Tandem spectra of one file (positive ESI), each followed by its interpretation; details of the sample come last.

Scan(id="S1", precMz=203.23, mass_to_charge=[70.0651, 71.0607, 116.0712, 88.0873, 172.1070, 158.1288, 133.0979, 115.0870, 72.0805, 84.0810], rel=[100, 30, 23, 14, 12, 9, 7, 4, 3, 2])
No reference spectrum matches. No formula scored well. tR 16.1 min.

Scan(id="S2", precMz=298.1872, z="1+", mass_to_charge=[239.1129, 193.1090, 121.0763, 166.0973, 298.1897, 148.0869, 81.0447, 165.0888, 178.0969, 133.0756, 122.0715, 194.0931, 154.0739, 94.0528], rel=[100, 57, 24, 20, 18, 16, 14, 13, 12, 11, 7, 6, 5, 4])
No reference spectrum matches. No formula scored well. Small ions: 166.0973 C8H12N3O+, 148.0869 C8H10N3+, 133.0756 C8H9N2+, 122.0715 C6H8N3+, 121.0763 C7H9N2+, 81.0447 C4H5N2+. tR 16.1 min.

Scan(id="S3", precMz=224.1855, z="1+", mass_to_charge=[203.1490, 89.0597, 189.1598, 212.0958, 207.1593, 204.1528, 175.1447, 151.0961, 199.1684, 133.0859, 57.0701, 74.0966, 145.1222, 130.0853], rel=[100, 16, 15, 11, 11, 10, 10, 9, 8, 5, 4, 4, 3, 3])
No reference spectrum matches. No formula scored well. tR 16.1 min.

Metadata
Species: Homo sapiens
Acquired on: Q Exactive
Preparation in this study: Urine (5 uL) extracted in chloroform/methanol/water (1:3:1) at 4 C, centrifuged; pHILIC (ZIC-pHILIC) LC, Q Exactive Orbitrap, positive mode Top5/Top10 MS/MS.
Run details: material: urine; smoking: NonSmoker; method: pHILIC, Q Exactive, positive mode MS/MS; extract: chloroform/methanol/water (1:3:1); clinical group: resistant hypertension patients
Project: Urine LC-MS/MS data used for Antihypertensive Drug Screening Validation Study
